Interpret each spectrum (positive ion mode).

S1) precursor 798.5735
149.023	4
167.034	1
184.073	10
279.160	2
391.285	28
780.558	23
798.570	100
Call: Tentative composition C44H81NO9P+. This scan alone may not settle the call. Estimated probability 0.72. Eluted at 5.2 min.
Annotated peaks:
149.023 C8H5O3+
167.034 C8H7O4+
184.073 C5H15NO4P+
279.160 C16H23O4+
391.285 C24H39O4+
780.558 C44H79NO8P+
798.570 C44H81NO9P+ (precursor)

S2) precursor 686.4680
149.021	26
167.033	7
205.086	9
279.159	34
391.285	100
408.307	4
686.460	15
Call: Tentative composition C40H64NO8+. This ion alone may not settle the call. Estimated probability 0.75. Eluted at 5.3 min.
Annotated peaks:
167.033 C8H7O4+
205.086 C12H13O3+
279.159 C16H23O4+
391.285 C24H39O4+
686.460 C40H64NO8+ (precursor)

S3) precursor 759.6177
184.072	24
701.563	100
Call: Tentative composition C44H85N2NaO4P+. This scan alone may not settle the call. Estimated probability 0.71. Eluted at 5.4 min.
Annotated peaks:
701.563 C42H79NaO4P+

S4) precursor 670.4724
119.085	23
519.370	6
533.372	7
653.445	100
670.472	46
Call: Ion C40H64NO7+, likely [M+NH4]+ of C40H60O7; structure open. Estimated probability 0.79. Eluted at 5.5 min.
Annotated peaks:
119.085 C9H11+
519.370 C31H51O6+
653.445 C40H61O7+
670.472 C40H64NO7+ (precursor)
Chance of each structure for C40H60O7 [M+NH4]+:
CCCCCCCCCCCCCCCCCC(=O)OCC(O)C1OC(c2ccc(C)cc2)OC2COC(c3ccc(C)cc3)OC21 30%
CCCCCCCCCCCCCCCCCC(=O)OCC(O)C1OC(c2ccc(C)c(C)c2)OC2COC(c3ccccc3)OC21 (in silico) 3%
CCCCCCCCCCCCCCCC(=O)OCC(O)C1OC(c2ccc(CC)cc2)OC2COC(c3ccc(CC)cc3)OC21 (in silico) 3%
not listed 64%

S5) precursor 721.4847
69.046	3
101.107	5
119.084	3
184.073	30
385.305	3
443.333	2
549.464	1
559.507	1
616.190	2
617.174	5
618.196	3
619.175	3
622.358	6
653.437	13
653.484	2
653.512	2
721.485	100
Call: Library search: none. No formula scored well. Small ions: 101.107 C5H13N2+, 69.046 C3H5N2+. Eluted at 5.5 min.

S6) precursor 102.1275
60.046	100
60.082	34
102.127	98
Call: Ion C6H16N+, likely [M+H]+ of C6H15N; structure open. Eluted at 5.5 min.

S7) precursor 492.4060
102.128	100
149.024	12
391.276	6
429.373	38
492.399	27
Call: Tentative composition C30H54NO4+. This scan alone may not settle the call. Estimated probability 0.79. Eluted at 5.5 min.
Annotated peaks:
149.024 C8H5O3+
429.373 C29H49O2+
492.399 C30H54NO4+ (precursor)

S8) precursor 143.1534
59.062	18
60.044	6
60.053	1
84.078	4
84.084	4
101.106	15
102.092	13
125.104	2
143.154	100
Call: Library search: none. No formula scored well. Neutral losses: C3H6 to 101.106, C3H9N to 84.078. Small ions: 101.106 C5H13N2+. Eluted at 5.5 min.

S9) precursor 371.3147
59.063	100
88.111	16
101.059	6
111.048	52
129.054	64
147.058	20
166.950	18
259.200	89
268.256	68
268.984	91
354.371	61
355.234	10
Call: Tentative composition C22H43O4+. This scan alone may not settle the call. Eluted at 5.6 min.

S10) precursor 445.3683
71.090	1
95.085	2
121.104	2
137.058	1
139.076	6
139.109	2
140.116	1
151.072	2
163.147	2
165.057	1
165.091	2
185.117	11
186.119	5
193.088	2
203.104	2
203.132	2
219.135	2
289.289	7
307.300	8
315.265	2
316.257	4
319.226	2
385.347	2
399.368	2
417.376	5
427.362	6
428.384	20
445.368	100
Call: Tentative composition C29H49O3+. This scan alone may not settle the call. Eluted at 5.6 min.

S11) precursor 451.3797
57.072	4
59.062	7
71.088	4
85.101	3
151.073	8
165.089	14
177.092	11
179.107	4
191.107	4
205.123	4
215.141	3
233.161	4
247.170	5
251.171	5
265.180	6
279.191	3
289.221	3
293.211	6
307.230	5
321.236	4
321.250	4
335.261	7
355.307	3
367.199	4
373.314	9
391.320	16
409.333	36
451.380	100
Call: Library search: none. Tentative formulas, best first: C28H51O4+ (score 0.62, explains 56%). If right, neutral C28H50O4, [M+H]+. Assuming C28H51O4+: assigned ions: 409.333 C25H45O4+, 391.320 C25H43O3+, 293.211 C18H29O3+, 265.180 C16H25O3+, 247.170 C16H23O2+, 215.141 C15H19O+, 205.123 C13H17O2+, 191.107 C12H15O2+, 179.107 C11H15O2+, 177.092 C11H13O2+, 165.089 C10H13O2+, 85.101 C6H13+. Eluted at 5.6 min.

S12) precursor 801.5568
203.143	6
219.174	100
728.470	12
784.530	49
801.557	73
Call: [M+NH4]+ of C48H69N3O6; best candidate, uncertain: Irganox 3114, CC(C)(C)c1cc(Cn2c(=O)n(Cc3cc(C(C)(C)C)c(O)c(C(C)(C)C)c3)c(=O)n(Cc3cc(C(C)(C)C)c(O)c(C(C)(C)C)c3)c2=O)cc(C(C)(C)C)c1O. Class: Benzene and substituted derivatives. Estimated probability 0.66. Eluted at 5.6 min.
Annotated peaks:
203.143 C14H19O+
219.174 C15H23O+
784.530 C48H70N3O6+
801.557 C48H73N4O6+ (precursor)
Chance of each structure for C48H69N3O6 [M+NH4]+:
Irganox 3114, CC(C)(C)c1cc(Cn2c(=O)n(Cc3cc(C(C)(C)C)c(O)c(C(C)(C)C)c3)c(=O)n(Cc3cc(C(C)(C)C)c(O)c(C(C)(C)C)c3)c2=O)cc(C(C)(C)C)c1O 66%
not listed 34%

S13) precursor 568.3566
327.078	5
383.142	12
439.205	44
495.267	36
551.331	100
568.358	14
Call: Ion C34H51NO4P+, likely [M+NH4]+ of C34H47O4P; structure open. Estimated probability 0.90. Eluted at 5.7 min.
Annotated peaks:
327.078 C18H16O4P+
383.142 C22H24O4P+
439.205 C26H32O4P+
495.267 C30H40O4P+
551.331 C34H48O4P+
568.358 C34H51NO4P+ (precursor)
Chance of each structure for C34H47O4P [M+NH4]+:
bis(2,4-ditert-butylphenyl) phenyl phosphate, CC(C)(C)c1ccc(OP(=O)(Oc2ccccc2)Oc2ccc(C(C)(C)C)cc2C(C)(C)C)c(C(C)(C)C)c1 22%
CC(C)(C)c1ccc(OP(=O)(Oc2ccc(C(C)(C)C)cc2)Oc2ccc(C(C)(C)C)cc2C(C)(C)C)cc1 (in silico) 12%
not listed 66%

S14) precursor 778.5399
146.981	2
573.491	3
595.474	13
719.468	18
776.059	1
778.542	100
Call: Tentative composition C42H78NNaO8P+. Eluted at 5.8 min.

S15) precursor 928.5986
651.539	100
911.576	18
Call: Likely the lipid PI 40:6 (C49H83O13P, [M+NH4]+). Estimated probability 0.82. Eluted at 6.0 min.

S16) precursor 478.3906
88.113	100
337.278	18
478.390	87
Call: Tentative composition C29H52NO4+. Estimated probability 0.89. Eluted at 6.0 min.
Annotated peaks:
88.113 C5H14N+
478.390 C29H52NO4+ (precursor)

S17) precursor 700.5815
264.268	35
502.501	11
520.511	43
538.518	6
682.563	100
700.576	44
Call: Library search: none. Tentative formulas, best first: C40H78NO8+ (score 0.20, explains 93%). Neutral losses: H2O to 682.563, C6H12O6 to 520.511. Eluted at 6.3 min.

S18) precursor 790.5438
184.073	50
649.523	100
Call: Tentative composition C45H77NO8P+. Class: Glycerophospholipids. Estimated probability 0.83. Eluted at 6.4 min.
Annotated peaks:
184.073 C5H15NO4P+
649.523 C43H69O4+

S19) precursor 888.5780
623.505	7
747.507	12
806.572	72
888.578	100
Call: Ion formula C48H84NNaO10P+; adduct and structure open. This ion alone may not settle the call. Eluted at 6.5 min.

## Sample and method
Sample origin: Mus musculus
Strain: C57BL/6
Material: plasma
Time: 24 weeks of age
Treatment: high-fat diet plus streptozotocin, diet reversed to control
Dataset: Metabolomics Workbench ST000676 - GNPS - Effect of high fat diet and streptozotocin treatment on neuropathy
